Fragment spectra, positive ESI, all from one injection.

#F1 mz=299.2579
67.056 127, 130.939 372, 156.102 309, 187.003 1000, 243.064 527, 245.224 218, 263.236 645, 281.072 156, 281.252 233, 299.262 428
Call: Composition C18H35O3+; not identified further. This scan alone may not settle the call. Elutes at 1.1 min.

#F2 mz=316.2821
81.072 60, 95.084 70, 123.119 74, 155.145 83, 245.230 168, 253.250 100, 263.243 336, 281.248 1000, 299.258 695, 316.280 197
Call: Mass differences fit NH3 to 299.258. No formula scored well. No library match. Elutes at 1.1 min.

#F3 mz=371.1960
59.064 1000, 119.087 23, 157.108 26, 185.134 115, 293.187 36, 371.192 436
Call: Composition C21H27N2O4+; not identified further. Another ion of the same compound would help confirm this. Elutes at 1.1 min.

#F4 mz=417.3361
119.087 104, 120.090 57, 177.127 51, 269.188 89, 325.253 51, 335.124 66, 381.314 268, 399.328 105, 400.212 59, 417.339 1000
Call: Ion C27H45O3+, likely [M+H]+ of C27H44O3; structure open. Elutes at 1.1 min.

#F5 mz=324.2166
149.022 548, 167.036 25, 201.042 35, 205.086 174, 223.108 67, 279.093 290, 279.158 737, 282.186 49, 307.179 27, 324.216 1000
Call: Composition C18H30NO4+; not identified further. This scan alone may not settle the call. Elutes at 1.1 min.

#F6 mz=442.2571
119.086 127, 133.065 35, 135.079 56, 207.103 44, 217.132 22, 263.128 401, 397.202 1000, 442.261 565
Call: Mass differences fit C2H7N to 397.202. Low-mass fragments fit 119.086 C9H11+. No formula scored well. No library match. Elutes at 1.1 min.

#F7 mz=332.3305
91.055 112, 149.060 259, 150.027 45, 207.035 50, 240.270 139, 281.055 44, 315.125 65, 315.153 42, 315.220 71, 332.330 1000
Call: Tentative composition C23H42N+. This scan alone may not settle the call. Elutes at 1.2 min.

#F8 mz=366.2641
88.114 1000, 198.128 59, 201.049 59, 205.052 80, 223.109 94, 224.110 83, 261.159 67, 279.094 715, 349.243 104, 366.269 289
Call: Tentative composition C21H36NO4+. This scan alone may not settle the call. Some main peaks are unassigned, so the spectrum may be mixed. Elutes at 1.2 min.

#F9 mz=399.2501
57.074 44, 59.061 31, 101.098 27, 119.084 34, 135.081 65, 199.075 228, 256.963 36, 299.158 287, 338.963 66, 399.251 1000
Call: Composition C18H40O7P+; not identified further. This scan alone may not settle the call. Elutes at 1.2 min.

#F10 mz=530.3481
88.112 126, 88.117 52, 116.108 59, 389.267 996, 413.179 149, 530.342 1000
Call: Low-mass fragments fit 88.112 C5H14N+. Candidate ion formulas, none certain: C31H48NO6+, score 0.13. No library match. Elutes at 1.2 min.

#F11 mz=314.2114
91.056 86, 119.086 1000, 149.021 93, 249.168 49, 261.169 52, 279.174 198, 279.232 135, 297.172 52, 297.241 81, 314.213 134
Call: Candidate ion formulas, none certain: C20H28NO2+, score 0.79. If right, neutral C20H27NO2, [M+H]+. Assuming C20H28NO2+: fragment formulas: 279.174 C20H23O+, 119.086 C9H11+. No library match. Elutes at 1.3 min.

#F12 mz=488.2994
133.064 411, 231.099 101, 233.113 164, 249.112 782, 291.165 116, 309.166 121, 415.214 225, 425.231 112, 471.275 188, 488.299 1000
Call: Mass differences fit NH3 to 471.275. No formula scored well. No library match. Elutes at 1.3 min.

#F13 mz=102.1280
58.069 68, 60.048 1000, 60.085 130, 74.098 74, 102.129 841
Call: Tentative composition C6H16N+. Elutes at 1.3 min.

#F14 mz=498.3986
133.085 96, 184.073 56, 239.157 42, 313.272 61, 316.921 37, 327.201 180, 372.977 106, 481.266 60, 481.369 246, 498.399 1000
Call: Tentative composition C25H56NO8+. This spectrum alone may not be enough to confirm it. Elutes at 1.3 min.

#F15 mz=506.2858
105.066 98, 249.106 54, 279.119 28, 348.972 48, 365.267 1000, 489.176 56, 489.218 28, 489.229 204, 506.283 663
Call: Mass differences fit C2H8NO4P to 365.267. Low-mass fragments fit 105.066 C3H9N2O2+. Candidate ion formulas, none certain: C27H44N3O2S2+, score 0.08. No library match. Elutes at 1.3 min.

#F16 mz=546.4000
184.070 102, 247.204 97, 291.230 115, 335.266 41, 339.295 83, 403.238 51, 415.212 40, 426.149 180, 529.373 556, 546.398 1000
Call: Mass differences fit NH3 to 529.373. No formula scored well. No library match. Elutes at 1.3 min.

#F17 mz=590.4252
121.062 17, 133.086 31, 177.114 25, 247.213 81, 291.233 65 "C19H31O2+", 297.166 20 "C23H21+", 379.286 22, 573.376 41, 573.398 126 "C31H57O9+ loss of NH3", 590.426 1000 "C31H60NO9+ (precursor)"
Call: Tentative composition C31H60NO9+. This scan alone may not settle the call. Estimated probability 0.90. Elutes at 1.4 min.

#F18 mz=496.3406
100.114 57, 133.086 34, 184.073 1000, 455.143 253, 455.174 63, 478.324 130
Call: Candidate ion formulas, none certain: C31H46NO4+, score 0.18. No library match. Elutes at 1.4 min.

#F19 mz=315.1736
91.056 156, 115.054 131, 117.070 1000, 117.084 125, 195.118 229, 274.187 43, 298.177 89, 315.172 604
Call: Low-mass fragments fit 117.070 C9H9+, 115.054 C9H7+. No formula scored well. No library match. Elutes at 1.4 min.

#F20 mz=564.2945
119.087 418, 133.065 84 "C9H9O+", 279.117 168 "C22H15+", 395.172 47, 413.181 48, 413.193 182, 547.267 1000 "C33H39O7+ loss of NH3", 564.293 523 "C33H42NO7+ (precursor)"
Call: Tentative composition C33H42NO7+. Estimated probability 0.57. Elutes at 1.5 min.

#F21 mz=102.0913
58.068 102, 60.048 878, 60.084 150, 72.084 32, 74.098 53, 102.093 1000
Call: Tentative composition C5H12NO+. Elutes at 1.5 min.

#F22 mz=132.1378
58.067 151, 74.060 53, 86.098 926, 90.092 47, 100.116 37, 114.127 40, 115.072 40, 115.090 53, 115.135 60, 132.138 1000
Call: Tentative composition C7H18NO+. This spectrum alone may not be enough to confirm it. Elutes at 1.5 min.

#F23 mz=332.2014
91.055 138 "C7H7+", 115.055 130 "C9H7+", 117.069 934 "C9H9+", 149.061 59, 193.096 30, 195.116 27, 273.120 24, 315.174 1000 "C23H23O+ loss of NH3", 332.198 65 "C23H26NO+ (precursor)"
Call: Tentative composition C23H26NO+. Estimated probability 0.88. Elutes at 1.6 min.

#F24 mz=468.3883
89.061 76, 133.084 81, 177.105 19, 177.117 22, 195.120 33, 239.155 20, 283.176 570 "C12H27O7+ loss of C12H27N", 451.358 135, 468.392 1000 "C24H54NO7+ (precursor)"
Call: Tentative composition C24H54NO7+. This spectrum alone may not be enough to confirm it. Estimated probability 0.79. Elutes at 1.6 min.
Structure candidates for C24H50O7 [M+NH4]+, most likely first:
  CCCCCCCCCCOCC(C)OCC(C)OCCOCCOCCOCCO (in silico) 11%
  none of these 89%

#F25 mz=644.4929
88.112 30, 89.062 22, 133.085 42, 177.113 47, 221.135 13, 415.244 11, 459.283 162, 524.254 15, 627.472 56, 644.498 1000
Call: Tentative composition C32H70NO11+. This spectrum alone may not be enough to confirm it. Elutes at 1.6 min.

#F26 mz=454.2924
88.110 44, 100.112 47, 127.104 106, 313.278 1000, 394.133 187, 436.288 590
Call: Composition C21H45NO7P+; not identified further. This scan alone may not settle the call. Elutes at 1.6 min.

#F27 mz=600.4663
89.062 28, 133.086 66 "C6H13O3+", 177.112 62 "C8H17O4+", 309.187 18, 415.253 299 "C18H39O10+ loss of C12H27N", 459.247 44, 540.220 24, 583.246 16, 583.437 168, 600.466 1000 "C30H66NO10+ (precursor)"
Call: Tentative composition C30H66NO10+. This spectrum alone may not be enough to confirm it. Estimated probability 0.80. Elutes at 1.6 min.
Structure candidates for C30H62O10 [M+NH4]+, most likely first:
  Polidocanol, CCCCCCCCCCCCOCCOCCOCCOCCOCCOCCOCCOCCOCCO 54%
  none of these 46%

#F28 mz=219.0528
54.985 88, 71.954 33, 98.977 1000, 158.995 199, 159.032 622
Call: Reads as metal adduct ion. Estimated probability 0.60. Elutes at 1.6 min.

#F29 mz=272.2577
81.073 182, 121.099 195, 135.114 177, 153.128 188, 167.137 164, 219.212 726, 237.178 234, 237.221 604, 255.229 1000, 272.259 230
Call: Tentative composition C16H34NO2+. This scan alone may not settle the call. Elutes at 1.6 min.

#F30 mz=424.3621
89.061 200, 133.085 266, 151.094 20, 177.109 45, 195.124 56 "C8H19O5+", 239.148 1000 "C10H23O6+ loss of C12H27N", 407.261 88, 407.336 485 "C22H47O6+ loss of NH3", 424.364 776 "C22H50NO6+ (precursor)"
Call: [M+NH4]+ of C22H46O6; probably Laureth-5, CCCCCCCCCCCCOCCOCCOCCOCCOCCO or a near isomer. Estimated probability 0.78. Elutes at 1.6 min.
Structure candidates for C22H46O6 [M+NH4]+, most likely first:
  Laureth-5, CCCCCCCCCCCCOCCOCCOCCOCCOCCO 78%
  CCCCCCCCCCC(C)OCCOCCOCCOCCOCCO 4%
  none of these 18%

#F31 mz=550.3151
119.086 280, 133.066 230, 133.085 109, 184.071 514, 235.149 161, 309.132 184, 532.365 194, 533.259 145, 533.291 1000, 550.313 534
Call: Mass differences fit NH3 to 533.291. Low-mass fragments fit 119.086 C9H11+. No formula scored well. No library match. Elutes at 1.6 min.

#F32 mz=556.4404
89.059 62 "C4H9O2+", 133.086 122 "C6H13O3+", 177.109 87, 221.137 34, 371.227 300 "C16H35O9+ loss of C12H27N", 373.092 7, 415.292 59, 539.421 116, 556.443 1000 "C28H62NO9+ (precursor)"
Call: Tentative composition C28H62NO9+. This spectrum alone may not be enough to confirm it. Estimated probability 0.75. Elutes at 1.7 min.
Structure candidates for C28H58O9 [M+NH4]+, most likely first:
  Octaethylene glycol monododecyl ether, CCCCCCCCCCCCOCCOCCOCCOCCOCCOCCOCCOCCO 45%
  none of these 55%

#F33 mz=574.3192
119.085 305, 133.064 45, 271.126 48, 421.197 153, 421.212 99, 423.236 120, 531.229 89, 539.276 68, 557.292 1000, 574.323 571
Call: Mass differences fit NH3 to 557.292. Low-mass fragments fit 119.085 C9H11+. No formula scored well. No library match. Elutes at 1.7 min.

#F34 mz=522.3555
104.110 33, 125.000 17 "C2H6O4P+", 165.028 30, 184.073 280 "C5H15NO4P+", 229.004 63, 341.026 21, 435.173 101, 477.216 125, 504.343 95 "C26H51NO6P+ loss of H2O", 522.354 1000 "C26H53NO7P+ (precursor)"
Call: Composition C26H53NO7P+; not identified further. This scan alone may not settle the call. Estimated probability 0.96. Elutes at 1.7 min.

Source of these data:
Source: Homo sapiens
Treatment: vehicle control (untreated)
Method: positive ion mode
Material: white adipose tissue
Study: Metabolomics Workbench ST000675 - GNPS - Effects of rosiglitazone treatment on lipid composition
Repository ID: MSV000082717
